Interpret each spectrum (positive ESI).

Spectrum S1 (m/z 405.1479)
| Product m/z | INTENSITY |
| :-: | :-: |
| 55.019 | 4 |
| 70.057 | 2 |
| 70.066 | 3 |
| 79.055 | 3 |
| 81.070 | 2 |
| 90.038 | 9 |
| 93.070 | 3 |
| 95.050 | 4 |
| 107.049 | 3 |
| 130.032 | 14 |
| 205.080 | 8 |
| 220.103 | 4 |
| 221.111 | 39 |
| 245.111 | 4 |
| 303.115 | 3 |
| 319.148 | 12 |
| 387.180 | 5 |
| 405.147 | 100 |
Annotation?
Small ions: 107.049 C7H7O+, 95.050 C6H7O+, 93.070 C7H9+, 81.070 C6H9+, 79.055 C6H7+, 70.066 C4H8N+, 55.019 C3H3O+. Tentative formulas, best first: C20H25N2O5S+ (87% of fragment height). Eluted at 144 s.

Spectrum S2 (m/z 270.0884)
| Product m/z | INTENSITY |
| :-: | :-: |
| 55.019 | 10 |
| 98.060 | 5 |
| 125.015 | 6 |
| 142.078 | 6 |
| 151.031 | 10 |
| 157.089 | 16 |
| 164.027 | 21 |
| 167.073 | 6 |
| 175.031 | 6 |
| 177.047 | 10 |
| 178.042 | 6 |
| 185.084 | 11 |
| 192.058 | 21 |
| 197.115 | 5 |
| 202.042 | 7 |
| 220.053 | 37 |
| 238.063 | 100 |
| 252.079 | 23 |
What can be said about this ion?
Ion C13H17ClNO3+, likely [M+H]+ of C13H16ClNO3; structure open. Eluted at 152 s.
Assigned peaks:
  55.019 C3H3O+
  98.060 C5H8NO+
  125.015 C7H6Cl+
  151.031 C9H8Cl+
  157.089 C11H11N+•
  164.027 C9H7ClN+
  175.031 C11H8Cl+
  177.047 C11H10Cl+
  178.042 C10H9ClN+
  185.084 C12H11NO+•
  192.058 C11H11ClN+
  220.053 C12H11ClNO+
  238.063 C12H13ClNO2+
  252.079 C13H15ClNO2+

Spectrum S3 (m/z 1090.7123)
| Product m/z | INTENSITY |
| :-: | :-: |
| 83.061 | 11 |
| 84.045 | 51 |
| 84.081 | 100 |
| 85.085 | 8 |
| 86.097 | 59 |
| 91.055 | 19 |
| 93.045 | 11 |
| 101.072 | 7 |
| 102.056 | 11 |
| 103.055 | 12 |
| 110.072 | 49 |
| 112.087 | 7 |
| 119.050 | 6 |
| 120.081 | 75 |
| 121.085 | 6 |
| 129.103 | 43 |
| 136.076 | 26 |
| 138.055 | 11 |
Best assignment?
Small ions: 138.055 C7H8NO2+, 120.081 C8H10N+, 112.087 C5H10N3+, 110.072 C5H8N3+, 103.055 C8H7+, 102.056 C4H8NO2+, 101.072 C4H9N2O+, 93.045 C5H5N2+, 91.055 C7H7+, 86.097 C5H12N+, 84.081 C5H10N+, 84.045 C4H6NO+, 83.061 C4H7N2+. Possible markers: 120.081 (phenylalanine immonium), 110.072 (histidine immonium), 91.055 (benzyl or tropylium). Eluted at 355 s.

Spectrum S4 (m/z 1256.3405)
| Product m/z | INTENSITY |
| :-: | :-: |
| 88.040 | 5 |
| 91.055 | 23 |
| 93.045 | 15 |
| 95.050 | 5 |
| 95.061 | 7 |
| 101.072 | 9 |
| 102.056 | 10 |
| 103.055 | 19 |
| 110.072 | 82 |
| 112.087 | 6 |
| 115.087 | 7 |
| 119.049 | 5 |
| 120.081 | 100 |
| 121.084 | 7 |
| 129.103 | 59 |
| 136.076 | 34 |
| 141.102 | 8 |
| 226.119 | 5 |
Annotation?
Small ions: 120.081 C8H10N+, 115.087 C5H11N2O+, 112.087 C5H10N3+, 110.072 C5H8N3+, 103.055 C8H7+, 102.056 C4H8NO2+, 101.072 C4H9N2O+, 95.061 C5H7N2+, 95.050 C6H7O+, 93.045 C5H5N2+, 91.055 C7H7+, 88.040 C3H6NO2+. Possible markers: 120.081 (phenylalanine immonium), 110.072 (histidine immonium), 91.055 (benzyl or tropylium). Eluted at 359 s.

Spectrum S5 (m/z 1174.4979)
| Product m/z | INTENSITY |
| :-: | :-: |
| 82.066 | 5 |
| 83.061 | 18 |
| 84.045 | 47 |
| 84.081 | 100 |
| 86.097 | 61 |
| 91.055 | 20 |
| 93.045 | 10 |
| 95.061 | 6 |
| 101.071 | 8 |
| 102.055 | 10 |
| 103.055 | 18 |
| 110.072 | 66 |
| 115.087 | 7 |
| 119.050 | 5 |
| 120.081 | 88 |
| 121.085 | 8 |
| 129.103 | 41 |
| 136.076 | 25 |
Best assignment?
Small ions: 136.076 C8H10NO+, 120.081 C8H10N+, 115.087 C5H11N2O+, 110.072 C5H8N3+, 103.055 C8H7+, 102.055 C4H8NO2+, 101.071 C4H9N2O+, 95.061 C5H7N2+, 93.045 C5H5N2+, 91.055 C7H7+, 86.097 C5H12N+, 84.081 C5H10N+, 84.045 C4H6NO+, 83.061 C4H7N2+, 82.066 C5H8N+. Possible markers: 136.076 (tyrosine immonium), 120.081 (phenylalanine immonium), 110.072 (histidine immonium). Eluted at 359 s.

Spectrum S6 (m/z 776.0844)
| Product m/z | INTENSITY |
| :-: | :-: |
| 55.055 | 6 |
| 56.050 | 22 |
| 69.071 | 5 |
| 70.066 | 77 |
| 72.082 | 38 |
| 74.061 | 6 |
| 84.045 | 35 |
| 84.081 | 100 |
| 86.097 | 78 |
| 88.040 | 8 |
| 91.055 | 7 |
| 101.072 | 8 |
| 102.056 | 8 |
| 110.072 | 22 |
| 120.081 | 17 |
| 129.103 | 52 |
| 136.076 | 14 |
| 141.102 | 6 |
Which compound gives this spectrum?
Small ions: 120.081 C8H10N+, 110.072 C5H8N3+, 102.056 C4H8NO2+, 101.072 C4H9N2O+, 91.055 C7H7+, 88.040 C3H6NO2+, 86.097 C5H12N+, 84.081 C5H10N+, 84.045 C4H6NO+, 74.061 C3H8NO+, 72.082 C4H10N+, 70.066 C4H8N+, 69.071 C5H9+, 56.050 C3H6N+, 55.055 C4H7+. Possible markers: 120.081 (phenylalanine immonium), 110.072 (histidine immonium), 86.097 (leucine or isoleucine immonium). Eluted at 360 s.

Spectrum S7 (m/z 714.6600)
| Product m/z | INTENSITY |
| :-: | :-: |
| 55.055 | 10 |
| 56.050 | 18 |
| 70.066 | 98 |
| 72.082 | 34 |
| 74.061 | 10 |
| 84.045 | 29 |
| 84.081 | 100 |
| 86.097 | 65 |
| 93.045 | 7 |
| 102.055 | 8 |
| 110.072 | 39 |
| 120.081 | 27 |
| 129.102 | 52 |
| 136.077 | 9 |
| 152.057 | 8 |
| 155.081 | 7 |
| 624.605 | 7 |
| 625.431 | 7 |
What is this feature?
Small ions: 136.077 C8H10NO+, 120.081 C8H10N+, 102.055 C4H8NO2+, 86.097 C5H12N+, 84.081 C5H10N+, 84.045 C4H6NO+, 74.061 C3H8NO+, 72.082 C4H10N+, 70.066 C4H8N+, 56.050 C3H6N+, 55.055 C4H7+. Possible markers: 120.081 (phenylalanine immonium), 86.097 (leucine or isoleucine immonium), 84.081 (lysine or pipecolate immonium). Tentative formulas, best first: C43H88NO6+ (68% of fragment height). Eluted at 365 s.

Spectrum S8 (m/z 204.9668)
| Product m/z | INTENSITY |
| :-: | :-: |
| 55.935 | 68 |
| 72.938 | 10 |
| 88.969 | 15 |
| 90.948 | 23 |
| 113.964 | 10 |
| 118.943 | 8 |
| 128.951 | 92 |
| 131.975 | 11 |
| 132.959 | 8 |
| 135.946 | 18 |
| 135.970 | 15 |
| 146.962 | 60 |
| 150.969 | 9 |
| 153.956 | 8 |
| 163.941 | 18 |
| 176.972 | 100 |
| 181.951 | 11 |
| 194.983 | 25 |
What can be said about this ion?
Reads as inorganic or metal-containing ion. Eluted at 400 s.

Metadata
Sample origin: Mus musculus
Mass spectrometer: Q Exactive Plus
Extract: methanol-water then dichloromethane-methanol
Latitude and longitude as deposited: 35.19 N, 97.44 W
Method: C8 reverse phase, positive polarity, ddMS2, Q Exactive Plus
Treatment: influenza A virus infection
Health: influenza
Material: lung tissue
Data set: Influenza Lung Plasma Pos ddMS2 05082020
